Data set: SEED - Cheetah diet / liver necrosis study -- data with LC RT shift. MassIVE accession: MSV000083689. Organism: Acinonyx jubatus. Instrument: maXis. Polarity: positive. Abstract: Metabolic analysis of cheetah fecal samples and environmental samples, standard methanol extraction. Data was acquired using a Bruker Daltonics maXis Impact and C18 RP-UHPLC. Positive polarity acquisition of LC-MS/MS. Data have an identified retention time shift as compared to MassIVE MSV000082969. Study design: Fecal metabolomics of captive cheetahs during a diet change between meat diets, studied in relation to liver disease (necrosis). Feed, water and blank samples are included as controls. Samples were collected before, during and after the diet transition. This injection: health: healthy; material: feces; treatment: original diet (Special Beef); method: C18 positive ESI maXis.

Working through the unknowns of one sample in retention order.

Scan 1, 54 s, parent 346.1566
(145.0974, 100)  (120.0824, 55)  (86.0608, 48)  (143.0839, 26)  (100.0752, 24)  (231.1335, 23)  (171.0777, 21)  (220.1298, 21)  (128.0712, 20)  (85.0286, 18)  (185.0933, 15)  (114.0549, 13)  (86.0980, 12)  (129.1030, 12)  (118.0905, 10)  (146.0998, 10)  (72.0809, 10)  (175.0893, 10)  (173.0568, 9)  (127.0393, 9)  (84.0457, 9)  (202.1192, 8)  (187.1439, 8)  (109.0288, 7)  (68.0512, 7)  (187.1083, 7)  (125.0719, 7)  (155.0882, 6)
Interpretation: By mass alone: 145.0974 C6H13N2O2+, 120.0824 C8H10N+, 86.0980 C5H12N+, 86.0608 C4H8NO+, 85.0286 C4H5O2+, 84.0457 C4H6NO+, 72.0809 C4H10N+. No formula scored well. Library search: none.

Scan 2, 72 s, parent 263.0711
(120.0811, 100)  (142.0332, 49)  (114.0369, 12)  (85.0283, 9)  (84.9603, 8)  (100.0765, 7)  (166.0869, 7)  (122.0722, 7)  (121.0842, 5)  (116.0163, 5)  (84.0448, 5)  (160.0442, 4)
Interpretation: By mass alone: 120.0811 C8H10N+, 85.0283 C4H5O2+. Ranked ion formulas (unconfirmed): C9H15N2O5S+ (score 0.16, explains 88%). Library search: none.

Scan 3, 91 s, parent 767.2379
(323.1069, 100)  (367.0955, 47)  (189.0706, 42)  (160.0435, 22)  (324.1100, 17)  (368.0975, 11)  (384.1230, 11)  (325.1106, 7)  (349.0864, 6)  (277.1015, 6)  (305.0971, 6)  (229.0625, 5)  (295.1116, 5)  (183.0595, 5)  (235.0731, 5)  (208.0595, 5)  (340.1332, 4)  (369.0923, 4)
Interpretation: Ion formula probably C32H43N6O12S2+. Class: Carboxylic acids and derivatives.
Fragment ions: 183.0595 C8H11N2OS+ | 160.0435 C6H10NO2S+
Structure candidates for C16H21N3O6S [2M+H]+, most likely first: amoxicilloic acid, CC1(C)SC(C(NC(=O)C(N)c2ccc(O)cc2)C(=O)O)NC1C(=O)O 30% | CC(C)(S)C(N=CC(NC(=O)C(N)c1ccc(O)cc1)C(=O)O)C(=O)O 6% | other 64%

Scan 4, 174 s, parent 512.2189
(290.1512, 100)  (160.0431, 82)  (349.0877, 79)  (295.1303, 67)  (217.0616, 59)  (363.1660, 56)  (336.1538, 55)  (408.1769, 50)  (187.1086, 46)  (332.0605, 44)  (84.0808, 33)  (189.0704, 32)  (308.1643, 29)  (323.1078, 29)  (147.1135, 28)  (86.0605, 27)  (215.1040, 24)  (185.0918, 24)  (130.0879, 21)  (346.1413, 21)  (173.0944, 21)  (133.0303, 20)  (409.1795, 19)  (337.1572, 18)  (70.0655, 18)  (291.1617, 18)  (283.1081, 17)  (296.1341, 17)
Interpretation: [M+H]+ of C22H33N5O7S; a weak lead is amoxicilloyl-lysine, CC1(C)SC(C(NC(=O)C(N)c2ccc(O)cc2)C(=O)NCCCCC(N)C(=O)O)NC1C(=O)O or something close to it.
Fragment ions: 408.1769 C19H26N3O7+ (C3H8N2S lost) | 349.0877 C16H17N2O5S+ (C6H17N3O2 lost) | 323.1078 C15H19N2O4S+ (C7H15N3O3 lost) | 295.1303 C14H19N2O5+ | 290.1512 C15H20N3O3+ | 215.1040 C9H15N2O4+ | 187.1086 C8H15N2O3+ | 173.0944 C10H11N3+• | 160.0431 C6H10NO2S+ | 147.1135 C6H15N2O2+ | 133.0303 C8H5O2+ | 130.0879 C6H12NO2+ | 86.0605 C4H8NO+ | 84.0808 C5H10N+ | 70.0655 C4H8N+
Structure candidates for C22H33N5O7S [M+H]+, most likely first: amoxicilloyl-lysine, CC1(C)SC(C(NC(=O)C(N)c2ccc(O)cc2)C(=O)NCCCCC(N)C(=O)O)NC1C(=O)O 61% | other 39%

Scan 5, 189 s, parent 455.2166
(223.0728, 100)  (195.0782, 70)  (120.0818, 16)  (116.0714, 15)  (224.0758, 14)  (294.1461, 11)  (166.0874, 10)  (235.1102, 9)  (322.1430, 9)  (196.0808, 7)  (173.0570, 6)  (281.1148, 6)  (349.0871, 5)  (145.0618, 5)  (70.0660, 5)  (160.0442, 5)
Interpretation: By mass alone: 120.0818 C8H10N+, 116.0714 C5H10NO2+, 70.0660 C4H8N+. No formula scored well. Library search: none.

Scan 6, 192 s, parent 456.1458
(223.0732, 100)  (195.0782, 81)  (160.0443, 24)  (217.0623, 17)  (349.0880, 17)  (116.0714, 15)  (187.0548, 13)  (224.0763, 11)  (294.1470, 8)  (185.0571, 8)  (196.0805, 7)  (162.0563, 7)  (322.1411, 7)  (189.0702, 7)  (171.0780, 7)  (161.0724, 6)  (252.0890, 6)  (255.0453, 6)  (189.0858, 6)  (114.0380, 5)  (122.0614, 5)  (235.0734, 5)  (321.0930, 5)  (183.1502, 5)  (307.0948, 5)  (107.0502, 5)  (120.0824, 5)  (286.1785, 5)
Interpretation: By mass alone: 122.0614 C7H8NO+, 116.0714 C5H10NO2+. Ranked ion formulas (unconfirmed): C19H26N3O8S+ (score 0.14, explains 97%). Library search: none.

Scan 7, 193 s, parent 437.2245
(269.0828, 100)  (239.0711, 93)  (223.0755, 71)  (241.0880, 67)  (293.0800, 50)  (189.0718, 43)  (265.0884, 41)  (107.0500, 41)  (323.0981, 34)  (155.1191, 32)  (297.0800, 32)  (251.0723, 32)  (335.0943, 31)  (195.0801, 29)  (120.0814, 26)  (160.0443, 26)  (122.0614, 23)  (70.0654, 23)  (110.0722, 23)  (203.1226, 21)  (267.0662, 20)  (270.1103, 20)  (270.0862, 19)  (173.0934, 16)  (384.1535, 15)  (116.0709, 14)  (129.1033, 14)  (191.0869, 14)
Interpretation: By mass alone: 122.0614 C7H8NO+, 120.0814 C8H10N+, 116.0709 C5H10NO2+, 70.0654 C4H8N+. No formula scored well. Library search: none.

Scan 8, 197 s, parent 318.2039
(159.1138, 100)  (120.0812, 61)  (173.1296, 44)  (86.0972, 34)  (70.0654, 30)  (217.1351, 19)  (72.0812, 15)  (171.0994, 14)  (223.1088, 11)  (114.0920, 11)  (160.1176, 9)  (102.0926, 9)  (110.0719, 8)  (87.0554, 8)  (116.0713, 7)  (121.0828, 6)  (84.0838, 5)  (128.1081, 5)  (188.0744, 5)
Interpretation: Ion C14H28N3O5+, likely [M+H]+ of C14H27N3O5; structure open. A better scan would help confirm this.
Fragment ions: 223.1088 C11H15N2O3+ (C3H13NO2 lost) | 217.1351 C13H17N2O+ (CH11NO4 lost) | 173.1296 C8H17N2O2+ (C6H11NO3 lost) | 159.1138 C7H15N2O2+ (C7H13NO3 lost) | 128.1081 C7H14NO+ (C7H14N2O4 lost) | 120.0812 C8H10N+ (C6H18N2O5 lost) | 116.0713 C5H10NO2+ | 114.0920 C6H12NO+ | 110.0719 C5H8N3+ | 102.0926 C5H12NO+ | 87.0554 C3H7N2O+ | 86.0972 C5H12N+ | 72.0812 C4H10N+ | 70.0654 C4H8N+
Structure candidates for C14H27N3O5 [M+H]+, most likely first: Ser-Val-Leu, CC(C)CC(NC(=O)C(NC(=O)C(N)CO)C(C)C)C(=O)O 7% | Ser-Val-Ile, CCC(C)C(NC(=O)C(NC(=O)C(N)CO)C(C)C)C(=O)O 6% | Ser-Leu-Val, CC(C)CC(NC(=O)C(N)CO)C(=O)NC(C(=O)O)C(C)C 4% | other 83%

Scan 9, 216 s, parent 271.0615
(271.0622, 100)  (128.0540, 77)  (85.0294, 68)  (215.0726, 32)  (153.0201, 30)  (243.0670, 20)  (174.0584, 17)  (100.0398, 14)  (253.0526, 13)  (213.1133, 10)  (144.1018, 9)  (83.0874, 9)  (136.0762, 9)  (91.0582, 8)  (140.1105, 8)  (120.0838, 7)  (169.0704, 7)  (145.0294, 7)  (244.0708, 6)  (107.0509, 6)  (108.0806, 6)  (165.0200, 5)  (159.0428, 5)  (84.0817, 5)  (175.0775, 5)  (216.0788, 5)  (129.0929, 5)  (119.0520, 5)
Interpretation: Ion formula C15H11O5+; adduct and structure open.
Fragment ions: 271.0622 C15H11O5+ precursor | 253.0526 C15H9O4+ (H2O lost) | 243.0670 C14H11O4+ (CO lost) | 215.0726 C13H11O3+ (C2O2 lost) | 165.0200 C8H5O4+ (C7H6O lost) | 153.0201 C7H5O4+ (C8H6O lost) | 145.0294 C9H5O2+ (C6H6O3 lost) | 107.0509 C7H7O+ (C8H4O4 lost) | 85.0294 C4H5O2+ (C11H6O3 lost)

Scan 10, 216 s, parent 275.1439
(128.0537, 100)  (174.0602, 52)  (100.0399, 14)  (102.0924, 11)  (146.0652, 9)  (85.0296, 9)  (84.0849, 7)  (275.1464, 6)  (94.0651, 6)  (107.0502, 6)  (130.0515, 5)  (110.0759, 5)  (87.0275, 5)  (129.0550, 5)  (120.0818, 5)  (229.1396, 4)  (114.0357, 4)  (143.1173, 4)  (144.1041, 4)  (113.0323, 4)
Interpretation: Ion formula probably C12H23N2O3S+.
Fragment ions: 275.1464 C12H23N2O3S+ precursor | 229.1396 C11H21N2OS+ (CH2O2 lost) | 174.0602 C7H12NO2S+ (C5H11NO lost) | 146.0652 C6H12NOS+ (C6H11NO2 lost) | 130.0515 C5H8NO3+ (C7H15NS lost) | 128.0537 C6H10NS+ (C6H13NO3 lost) | 120.0818 C8H10N+ (C4H13NO3S lost) | 107.0502 C7H7O+ (C5H16N2O2S lost) | 102.0924 C5H12NO+ (C7H11NO2S lost) | 100.0399 C4H6NO2+ (C8H17NOS lost) | 94.0651 C6H8N+ (C6H15NO3S lost) | 87.0275 C4H7S+ (C8H16N2O3 lost) | 85.0296 C4H5O2+ (C8H18N2OS lost)

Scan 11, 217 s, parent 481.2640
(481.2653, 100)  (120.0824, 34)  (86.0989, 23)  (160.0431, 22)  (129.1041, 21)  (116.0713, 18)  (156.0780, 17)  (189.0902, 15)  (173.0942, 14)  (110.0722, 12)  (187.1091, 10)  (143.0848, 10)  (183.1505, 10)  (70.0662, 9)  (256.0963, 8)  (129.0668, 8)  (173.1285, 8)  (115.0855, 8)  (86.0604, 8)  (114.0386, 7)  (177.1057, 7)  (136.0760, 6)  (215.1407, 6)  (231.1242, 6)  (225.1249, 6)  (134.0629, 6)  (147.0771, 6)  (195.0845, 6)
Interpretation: By mass alone: 129.1041 C6H13N2O+, 120.0824 C8H10N+, 116.0713 C5H10NO2+, 86.0604 C4H8NO+, 70.0662 C4H8N+. No formula scored well. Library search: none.

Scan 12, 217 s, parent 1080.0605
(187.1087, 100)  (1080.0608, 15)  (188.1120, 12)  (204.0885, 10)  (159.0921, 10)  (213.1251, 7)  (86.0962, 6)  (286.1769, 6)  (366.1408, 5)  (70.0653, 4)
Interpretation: By mass alone: 159.0921 C10H11N2+, 86.0962 C5H12N+. No formula scored well. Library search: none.

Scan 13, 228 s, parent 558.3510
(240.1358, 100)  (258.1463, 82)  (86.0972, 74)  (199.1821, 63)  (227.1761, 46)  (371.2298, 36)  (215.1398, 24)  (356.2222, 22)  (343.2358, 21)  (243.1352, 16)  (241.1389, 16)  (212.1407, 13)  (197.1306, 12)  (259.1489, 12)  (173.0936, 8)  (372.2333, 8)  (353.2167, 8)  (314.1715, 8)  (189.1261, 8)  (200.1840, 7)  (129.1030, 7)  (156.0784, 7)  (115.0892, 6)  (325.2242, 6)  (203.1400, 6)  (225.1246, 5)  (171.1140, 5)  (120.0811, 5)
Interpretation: Ion formula probably C26H48N5O8+. This spectrum alone may not be enough to confirm it.
Fragment ions: 371.2298 C17H31N4O5+ (C9H17NO3 lost) | 356.2222 C17H30N3O5+ | 353.2167 C16H33O8+ | 343.2358 C16H31N4O4+ | 314.1715 C14H24N3O5+ | 258.1463 C11H20N3O4+ | 243.1352 C11H19N2O4+ | 240.1358 C11H18N3O3+ | 227.1761 C12H23N2O2+ | 225.1246 C11H17N2O3+ | 215.1398 C10H19N2O3+ | 212.1407 C10H18N3O2+ | 203.1400 C9H19N2O3+ | 199.1821 C11H23N2O+ | 197.1306 C10H17N2O2+ | 173.0936 C7H13N2O3+ | 171.1140 C8H15N2O2+ | 156.0784 C6H10N3O2+ | 129.1030 C6H13N2O+ | 120.0811 C8H10N+ | 86.0972 C5H12N+

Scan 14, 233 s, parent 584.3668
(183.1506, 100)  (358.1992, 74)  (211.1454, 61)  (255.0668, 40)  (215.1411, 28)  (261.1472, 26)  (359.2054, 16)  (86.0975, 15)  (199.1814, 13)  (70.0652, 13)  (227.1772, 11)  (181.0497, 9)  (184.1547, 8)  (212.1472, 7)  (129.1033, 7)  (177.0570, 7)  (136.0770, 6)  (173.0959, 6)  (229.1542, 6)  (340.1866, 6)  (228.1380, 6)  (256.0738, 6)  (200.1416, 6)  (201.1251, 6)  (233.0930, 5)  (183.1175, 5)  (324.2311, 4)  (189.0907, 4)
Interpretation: Ion formula probably C28H50N5O8+.
Fragment ions: 358.1992 C16H28N3O6+ | 261.1472 C11H21N2O5+ | 256.0738 C13H10N3O3+ | 233.0930 C12H13N2O3+ | 227.1772 C12H23N2O2+ | 215.1411 C10H19N2O3+ | 211.1454 C11H19N2O2+ | 201.1251 C9H17N2O3+ | 199.1814 C11H23N2O+ | 183.1506 C10H19N2O+ | 183.1175 C14H15+ | 181.0497 C9H9O4+ | 173.0959 C12H13O+ | 136.0770 C8H10NO+ | 129.1033 C6H13N2O+ | 86.0975 C5H12N+ | 70.0652 C4H8N+

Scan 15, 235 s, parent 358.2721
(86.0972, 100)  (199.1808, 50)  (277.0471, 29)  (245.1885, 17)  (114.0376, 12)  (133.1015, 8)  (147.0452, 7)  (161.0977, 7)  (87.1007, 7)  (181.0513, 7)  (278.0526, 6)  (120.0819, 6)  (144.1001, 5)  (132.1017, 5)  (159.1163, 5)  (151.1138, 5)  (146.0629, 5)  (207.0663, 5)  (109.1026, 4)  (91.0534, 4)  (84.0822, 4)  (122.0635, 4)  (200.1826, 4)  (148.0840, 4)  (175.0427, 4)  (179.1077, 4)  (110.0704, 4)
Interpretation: Ion C18H36N3O4+, likely [M+H]+ of C18H35N3O4; structure open. A better scan would help confirm this.
Fragment ions: 245.1885 C12H25N2O3+ (C6H11NO lost) | 199.1808 C11H23N2O+ (C7H13NO3 lost) | 181.0513 C9H9O4+ (C9H27N3 lost) | 179.1077 C11H15O2+ (C7H21N3O2 lost) | 161.0977 C11H13O+ (C7H23N3O3 lost) | 159.1163 C12H15+ (C6H21N3O4 lost) | 147.0452 C9H7O2+ | 133.1015 C10H13+ | 132.1017 C6H14NO2+ | 120.0819 C8H10N+ | 109.1026 C8H13+ | 86.0972 C5H12N+ | 84.0822 C5H10N+
Structure candidates for C18H35N3O4 [M+H]+, most likely first: Leu-leu-leu, CC(C)CC(N)C(=O)NC(CC(C)C)C(=O)NC(CC(C)C)C(=O)O 10% | Leu-Leu-Ile, CCC(C)C(NC(=O)C(CC(C)C)NC(=O)C(N)CC(C)C)C(=O)O 3% | Ile-Ile-Ile, CCC(C)C(N)C(=O)NC(C(=O)NC(C(=O)O)C(C)CC)C(C)CC 3% | other 84%

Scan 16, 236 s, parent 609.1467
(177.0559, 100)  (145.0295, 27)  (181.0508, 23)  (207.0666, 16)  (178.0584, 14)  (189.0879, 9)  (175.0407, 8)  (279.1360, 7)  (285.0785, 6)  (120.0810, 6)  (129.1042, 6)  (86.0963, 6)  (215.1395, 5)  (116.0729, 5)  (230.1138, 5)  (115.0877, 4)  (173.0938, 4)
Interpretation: Ion formula probably C27H29O16+.
Fragment ions: 285.0785 C16H13O5+ | 207.0666 C11H11O4+ | 181.0508 C9H9O4+ | 177.0559 C10H9O3+ | 175.0407 C10H7O3+ | 145.0295 C9H5O2+

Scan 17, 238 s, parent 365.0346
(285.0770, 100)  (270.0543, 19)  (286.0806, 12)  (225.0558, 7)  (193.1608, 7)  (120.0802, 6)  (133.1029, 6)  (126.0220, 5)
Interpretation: Ion C16H13O8S+, likely [M+H]+ of C16H12O8S; structure open.
Fragment ions: 285.0770 C16H13O5+ (SO3 lost) | 270.0543 C15H10O5+• | 225.0558 C14H9O3+ (C2H4O5S lost)

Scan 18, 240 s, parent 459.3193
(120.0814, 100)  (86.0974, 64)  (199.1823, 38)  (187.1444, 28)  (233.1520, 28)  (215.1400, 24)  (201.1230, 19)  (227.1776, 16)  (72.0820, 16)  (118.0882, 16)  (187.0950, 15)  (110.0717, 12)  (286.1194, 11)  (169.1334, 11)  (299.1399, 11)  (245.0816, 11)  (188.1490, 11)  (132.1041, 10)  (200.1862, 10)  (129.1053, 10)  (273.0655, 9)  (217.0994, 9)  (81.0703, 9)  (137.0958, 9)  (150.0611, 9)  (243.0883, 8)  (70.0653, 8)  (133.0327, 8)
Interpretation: Ion C22H43N4O6+, likely [M+H]+ of C22H42N4O6; structure open. Class: Polypeptides. A better scan would help confirm this.
Fragment ions: 299.1399 C14H21NO6+• | 286.1194 C12H18N2O6+• | 233.1520 C10H21N2O4+ | 227.1776 C12H23N2O2+ | 217.0994 C12H13N2O2+ | 215.1400 C10H19N2O3+ | 201.1230 C9H17N2O3+ | 199.1823 C11H23N2O+ | 187.1444 C9H19N2O2+ | 169.1334 C9H17N2O+ | 137.0958 C9H13O+ | 120.0814 C8H10N+ | 110.0717 C5H8N3+ | 86.0974 C5H12N+ | 81.0703 C6H9+ | 72.0820 C4H10N+ | 70.0653 C4H8N+

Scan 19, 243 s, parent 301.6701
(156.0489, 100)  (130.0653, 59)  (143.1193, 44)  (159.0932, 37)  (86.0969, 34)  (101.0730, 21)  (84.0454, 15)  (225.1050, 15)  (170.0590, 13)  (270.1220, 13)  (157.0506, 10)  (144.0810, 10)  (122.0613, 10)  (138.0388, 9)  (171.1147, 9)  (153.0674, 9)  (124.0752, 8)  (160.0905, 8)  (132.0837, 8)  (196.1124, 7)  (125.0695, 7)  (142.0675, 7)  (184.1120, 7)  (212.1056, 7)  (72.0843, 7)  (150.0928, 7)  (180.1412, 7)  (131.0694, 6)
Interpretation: By mass alone: 86.0969 C5H12N+, 84.0454 C4H6NO+. No formula scored well. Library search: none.
